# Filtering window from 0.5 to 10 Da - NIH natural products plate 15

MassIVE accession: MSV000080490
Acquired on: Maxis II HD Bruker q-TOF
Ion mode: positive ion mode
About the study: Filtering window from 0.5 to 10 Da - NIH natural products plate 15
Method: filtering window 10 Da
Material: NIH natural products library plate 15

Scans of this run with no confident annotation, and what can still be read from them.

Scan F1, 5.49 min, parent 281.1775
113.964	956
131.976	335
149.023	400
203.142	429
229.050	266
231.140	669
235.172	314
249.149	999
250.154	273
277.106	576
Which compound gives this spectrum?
Tentative composition C16H25O4+. Some main peaks are unassigned, so the spectrum may be mixed.

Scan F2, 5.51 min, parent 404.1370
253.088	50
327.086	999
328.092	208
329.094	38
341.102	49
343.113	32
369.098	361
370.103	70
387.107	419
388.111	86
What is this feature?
Tentatively COc1cc(C2=CC(=O)OC2CC(=O)O)c(OC)c(O)c1-c1ccc(O)cc1 (C20H18O8, [M+NH4]+). Estimated probability 0.54.
Ranked candidates for C20H18O8 [M+NH4]+: 0.54 COc1cc(C2=CC(=O)OC2CC(=O)O)c(OC)c(O)c1-c1ccc(O)cc1 | 0.15 Terphenolide, COc1cc(-c2ccc(O)cc2)c(OC)c(O)c1C1=CC(=O)OC1CC(=O)O | 0.04 Diferulic acid, COc1cc(C=CC(=O)O)cc(-c2cc(C=CC(=O)O)cc(OC)c2O)c1O | 0.27 something else
Annotated peaks: m/z 327.086 C18H15O6+ (C2H7NO2 lost) | m/z 341.102 C19H17O6+ (CH5NO2 lost) | m/z 369.098 C20H17O7+ (H2O + NH3 lost) | m/z 387.107 C20H19O8+ (NH3 lost)

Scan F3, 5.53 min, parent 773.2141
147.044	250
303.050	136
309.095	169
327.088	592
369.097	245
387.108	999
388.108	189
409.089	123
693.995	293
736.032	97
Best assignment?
Tentative composition C40H37O16+. Estimated probability 0.56.
Annotated peaks: m/z 147.044 C9H7O2+ | m/z 303.050 C15H11O7+ | m/z 327.088 C18H15O6+ | m/z 369.097 C20H17O7+ | m/z 387.108 C20H19O8+

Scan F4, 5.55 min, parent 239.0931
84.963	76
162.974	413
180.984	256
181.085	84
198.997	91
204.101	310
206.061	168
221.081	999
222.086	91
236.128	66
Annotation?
Composition C12H15O5+; not identified further. A better scan would help confirm this.

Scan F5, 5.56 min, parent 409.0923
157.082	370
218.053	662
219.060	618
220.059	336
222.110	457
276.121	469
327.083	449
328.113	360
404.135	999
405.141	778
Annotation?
Tentative composition C20H18NaO8+. A better scan would help confirm this. Some main peaks are unassigned, so the spectrum may be mixed.

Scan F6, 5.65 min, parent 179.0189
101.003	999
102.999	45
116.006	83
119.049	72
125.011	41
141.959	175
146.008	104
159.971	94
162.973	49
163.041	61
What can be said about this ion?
Composition C4H12NaO2S2+; not identified further. A better scan would help confirm this. Estimated probability 0.91.
Annotated peaks: m/z 101.003 C2H6NaOS+ (C2H6OS lost)

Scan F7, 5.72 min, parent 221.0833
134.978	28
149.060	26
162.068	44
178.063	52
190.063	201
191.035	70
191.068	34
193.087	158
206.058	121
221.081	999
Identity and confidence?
Tentatively 3,4,5-Trimethoxycinnamic acid, COc1cc(C=CC(=O)O)cc(OC)c1OC (C12H14O5, [M+H-H2O]+). Likely class: Cinnamic acids and derivatives. Estimated probability 0.64.
Ranked candidates for C12H14O5 [M+H-H2O]+: 0.64 3,4,5-Trimethoxycinnamic acid, COc1cc(C=CC(=O)O)cc(OC)c1OC | 0.04 (4,5,6-trimethoxy-1-benzofuran-2-yl)methanol, COc1cc2oc(CO)cc2c(OC)c1OC | 0.03 3-(2,3,6-trimethoxyphenyl)prop-2-enoic acid, COc1ccc(OC)c(OC)c1C=CC(=O)O | 0.29 something else
Annotated peaks: m/z 149.060 C9H9O2+ (C3H4O2 lost) | m/z 162.068 C10H10O2+• | m/z 178.063 C10H10O3+• | m/z 190.063 C11H10O3+• | m/z 191.035 C10H7O4+ (C2H6 lost) | m/z 193.087 C11H13O3+ (CO lost) | m/z 206.058 C11H10O4+• | m/z 221.081 C12H13O4+ precursor

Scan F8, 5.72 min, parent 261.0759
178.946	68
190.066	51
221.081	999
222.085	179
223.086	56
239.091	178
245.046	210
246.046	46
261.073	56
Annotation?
Tentatively 3,4,5-Trimethoxycinnamic acid, COc1cc(C=CC(=O)O)cc(OC)c1OC (C12H14O5, [M+Na]+). Likely class: Cinnamic acids and derivatives. Estimated probability 0.67.
Ranked candidates for C12H14O5 [M+Na]+: 0.67 3,4,5-Trimethoxycinnamic acid, COc1cc(C=CC(=O)O)cc(OC)c1OC | 0.03 3-(2,4,5-trimethoxyphenyl)prop-2-enoic acid, COc1cc(OC)c(OC)cc1C=CC(=O)O | 0.30 something else
Annotated peaks: m/z 221.081 C12H13O4+ (HNaO lost) | m/z 261.073 C12H14NaO5+ precursor

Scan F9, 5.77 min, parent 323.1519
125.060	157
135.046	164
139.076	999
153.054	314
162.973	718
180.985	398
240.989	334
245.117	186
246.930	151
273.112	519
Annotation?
Tentatively COC1(C)C(O)C(=O)C(C)=C(Oc2cc(C)cc(O)c2C)C1O (C17H22O6, [M+H]+). Estimated probability 0.53.
Ranked candidates for C17H22O6 [M+H]+: 0.53 COC1(C)C(O)C(=O)C(C)=C(Oc2cc(C)cc(O)c2C)C1O | 0.18 Aculeatusquinone C, COC1(C)C(O)C(O)=C(C)C(=O)C1Oc1cc(C)cc(O)c1C | 0.29 something else
Annotated peaks: m/z 125.060 C7H9O2+ (C10H14O4 lost) | m/z 139.076 C8H11O2+ (C9H12O4 lost) | m/z 153.054 C8H9O3+ (C9H14O3 lost) | m/z 245.117 C15H17O3+ (C2H6O3 lost) | m/z 273.112 C16H17O4+ (CH6O2 lost)

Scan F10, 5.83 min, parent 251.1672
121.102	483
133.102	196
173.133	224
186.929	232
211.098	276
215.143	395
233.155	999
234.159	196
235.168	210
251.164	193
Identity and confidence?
Composition C15H23O3+; not identified further. A better scan would help confirm this. Estimated probability 0.92.
Annotated peaks: m/z 121.102 C9H13+ (C6H10O3 lost) | m/z 133.102 C10H13+ (C5H10O3 lost) | m/z 173.133 C13H17+ (C2H6O3 lost) | m/z 215.143 C15H19O+ (2 H2O lost) | m/z 233.155 C15H21O2+ (H2O lost) | m/z 251.164 C15H23O3+ precursor

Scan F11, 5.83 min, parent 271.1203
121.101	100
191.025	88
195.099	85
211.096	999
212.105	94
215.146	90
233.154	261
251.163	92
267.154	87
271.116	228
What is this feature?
Ion C13H19O6+, likely [M+H]+ of C13H18O6; structure open. A better scan would help confirm this. Estimated probability 0.89.
Ranked candidates for C13H18O6 [M+H]+: 0.11 COc1cc(CCC(=O)O)c(OC)c(OC)c1OC (in silico) | 0.89 something else
Annotated peaks: m/z 121.101 C9H13+ (C4H6O6 lost) | m/z 211.096 C11H15O4+ (C2H4O2 lost) | m/z 271.116 C13H19O6+ precursor

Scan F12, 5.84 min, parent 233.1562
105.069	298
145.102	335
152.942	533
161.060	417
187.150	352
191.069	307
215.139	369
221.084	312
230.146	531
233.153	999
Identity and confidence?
Composition C15H21O2+; not identified further. A better scan would help confirm this. Some main peaks are unassigned, so the spectrum may be mixed.

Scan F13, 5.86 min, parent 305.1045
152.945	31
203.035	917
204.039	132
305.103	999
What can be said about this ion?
Tentative composition C16H17O6+. A better scan would help confirm this. Estimated probability 0.78.
Annotated peaks: m/z 203.035 C11H7O4+ (C5H10O2 lost) | m/z 305.103 C16H17O6+ precursor

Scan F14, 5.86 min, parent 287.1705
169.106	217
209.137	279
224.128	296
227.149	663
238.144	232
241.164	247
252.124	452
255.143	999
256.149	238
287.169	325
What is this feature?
Mass differences fit CH4O to 255.143, CH2O2 to 241.164, C2H4O2 to 227.149. No formula scored well. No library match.

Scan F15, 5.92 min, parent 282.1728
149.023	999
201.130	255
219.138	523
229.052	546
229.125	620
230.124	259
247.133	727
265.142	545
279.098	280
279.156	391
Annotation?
Composition C15H24NO4+; not identified further. Some main peaks are unassigned, so the spectrum may be mixed.

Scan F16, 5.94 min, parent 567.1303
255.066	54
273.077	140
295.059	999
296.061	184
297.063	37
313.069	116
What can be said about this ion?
Tentative composition C30H24NaO10+. Estimated probability 0.85.
Annotated peaks: m/z 255.066 C15H11O4+ | m/z 273.077 C15H13O5+ | m/z 295.059 C15H12NaO5+ | m/z 313.069 C15H14NaO6+

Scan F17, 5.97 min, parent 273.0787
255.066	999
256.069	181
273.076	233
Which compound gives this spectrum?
Ion C15H13O5+, likely [M+H]+ of C15H12O5; structure open. Estimated probability 0.87.
Ranked candidates for C15H12O5 [M+H]+: 0.09 Toralactone, COc1cc(O)c2c(O)c3c(=O)oc(C)cc3cc2c1 | 0.04 CC1=Cc2cc3c(c(O)c2C(C)O1)C(=O)C=C(O)C3=O | 0.03 alternariol monomethyl ether, COc1cc(O)c2c(=O)oc3cc(O)cc(C)c3c2c1 | 0.84 something else
Annotated peaks: m/z 255.066 C15H11O4+ (H2O lost) | m/z 273.076 C15H13O5+ precursor

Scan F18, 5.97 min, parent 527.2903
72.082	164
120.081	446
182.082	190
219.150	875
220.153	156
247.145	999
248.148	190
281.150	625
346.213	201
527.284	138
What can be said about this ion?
[M+H]+ of C28H38N4O6; a weak lead is Bilaid B, CC(C)C(NC(=O)C(N)Cc1ccccc1)C(=O)NC(C(=O)NC(Cc1ccc(O)cc1)C(=O)O)C(C)C or something close to it. Likely class: Carboxylic acids and derivatives. Estimated probability 0.64.
Ranked candidates for C28H38N4O6 [M+H]+: 0.64 Bilaid B, CC(C)C(NC(=O)C(N)Cc1ccccc1)C(=O)NC(C(=O)NC(Cc1ccc(O)cc1)C(=O)O)C(C)C | 0.36 something else
Annotated peaks: m/z 72.082 C4H10N+ | m/z 120.081 C8H10N+ | m/z 182.082 C9H12NO3+ | m/z 219.150 C13H19N2O+ | m/z 247.145 C14H19N2O2+ | m/z 281.150 C14H21N2O4+ | m/z 346.213 C19H28N3O3+ (C9H11NO3 lost) | m/z 527.284 C28H39N4O6+ precursor

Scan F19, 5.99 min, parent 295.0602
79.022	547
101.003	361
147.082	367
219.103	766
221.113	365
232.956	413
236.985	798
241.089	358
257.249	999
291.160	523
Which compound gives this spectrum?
Composition C15H12NaO5+; not identified further. This ion alone may not settle the call. Some main peaks are unassigned, so the spectrum may be mixed.

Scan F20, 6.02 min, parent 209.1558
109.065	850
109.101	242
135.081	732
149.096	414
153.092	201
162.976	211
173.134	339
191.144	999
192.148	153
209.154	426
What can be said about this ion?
Ion C13H21O2+, likely [M+H]+ of C13H20O2; structure open. Estimated probability 0.81.
Annotated peaks: m/z 109.065 C7H9O+ (C6H12O lost) | m/z 109.101 C8H13+ (C5H8O2 lost) | m/z 135.081 C9H11O+ (C4H10O lost) | m/z 149.096 C10H13O+ (C3H8O lost) | m/z 153.092 C9H13O2+ (C4H8 lost) | m/z 191.144 C13H19O+ (H2O lost) | m/z 209.154 C13H21O2+ precursor

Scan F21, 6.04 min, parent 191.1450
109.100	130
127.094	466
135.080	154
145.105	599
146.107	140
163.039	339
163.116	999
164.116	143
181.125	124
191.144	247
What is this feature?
Composition C13H19O+; not identified further. A better scan would help confirm this. Some main peaks are unassigned, so the spectrum may be mixed.

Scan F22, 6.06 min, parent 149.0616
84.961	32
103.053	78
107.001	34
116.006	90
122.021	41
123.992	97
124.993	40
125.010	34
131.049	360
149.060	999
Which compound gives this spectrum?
Composition C9H9O2+; not identified further. A better scan would help confirm this. Estimated probability 0.95.
Ranked candidates for C9H8O2 [M+H]+: 0.23 Cinnamic acid, O=C(O)C=Cc1ccccc1 | 0.04 3-(2-Hydroxyphenyl)-2-propenal, O=CC=Cc1ccccc1O | 0.73 something else
Annotated peaks: m/z 131.049 C9H7O+ (H2O lost) | m/z 149.060 C9H9O2+ precursor

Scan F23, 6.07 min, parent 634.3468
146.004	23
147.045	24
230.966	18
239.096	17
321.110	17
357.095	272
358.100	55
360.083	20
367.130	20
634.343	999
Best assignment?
[M+Na]+ of C29H49N5O9; probably Destruxin Ed1, CCC(C)C1NC(=O)C2CCCN2C(=O)C(CC(O)CO)OC(=O)CCNC(=O)C(C)N(C)C(=O)C(C(C)C)N(C)C1=O or a near isomer. Likely class: Peptidomimetics. This ion alone may not settle the call. Estimated probability 0.78.
Annotated peaks: m/z 147.045 C9H7O2+ | m/z 634.343 C29H49N5NaO9+ precursor

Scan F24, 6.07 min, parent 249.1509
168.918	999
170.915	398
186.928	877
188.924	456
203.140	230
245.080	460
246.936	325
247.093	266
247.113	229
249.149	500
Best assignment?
Tentative composition C15H21O3+. A better scan would help confirm this. Some main peaks are unassigned, so the spectrum may be mixed.

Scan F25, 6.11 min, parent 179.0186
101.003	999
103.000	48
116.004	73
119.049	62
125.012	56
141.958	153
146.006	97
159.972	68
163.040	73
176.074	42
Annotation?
Composition C4H12NaO2S2+; not identified further. A better scan would help confirm this. Estimated probability 0.91.
Annotated peaks: m/z 101.003 C2H6NaOS+ (C2H6OS lost)

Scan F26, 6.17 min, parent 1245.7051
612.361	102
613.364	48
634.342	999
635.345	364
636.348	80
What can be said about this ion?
Composition C58H98N10NaO18+; not identified further. This ion alone may not settle the call. Some main peaks are unassigned, so the spectrum may be mixed.

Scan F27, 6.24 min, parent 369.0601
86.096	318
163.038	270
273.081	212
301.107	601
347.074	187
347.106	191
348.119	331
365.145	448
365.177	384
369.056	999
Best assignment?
Small ions: 86.096 C5H12N+. Often a marker: 86.096 (leucine or isoleucine immonium); isomers are possible. No formula scored well. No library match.

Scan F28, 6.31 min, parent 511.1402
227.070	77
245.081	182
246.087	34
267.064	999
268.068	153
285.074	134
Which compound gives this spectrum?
Tentative composition C28H24NaO8+. Estimated probability 0.67.
Annotated peaks: m/z 227.070 C14H11O3+ | m/z 245.081 C14H13O4+ | m/z 267.064 C14H12NaO4+ | m/z 285.074 C14H14NaO5+

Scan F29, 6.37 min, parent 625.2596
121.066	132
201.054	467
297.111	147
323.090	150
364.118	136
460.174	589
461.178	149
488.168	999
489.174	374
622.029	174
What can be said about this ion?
Ion C36H37N2O8+, likely [M+H]+ of C36H36N2O8; structure open.

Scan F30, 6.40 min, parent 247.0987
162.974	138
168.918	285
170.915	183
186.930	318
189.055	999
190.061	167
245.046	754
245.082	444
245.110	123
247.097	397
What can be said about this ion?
Tentatively Diallyl phthalate, C=CCOC(=O)c1ccccc1C(=O)OCC=C (C14H14O4, [M+H]+).
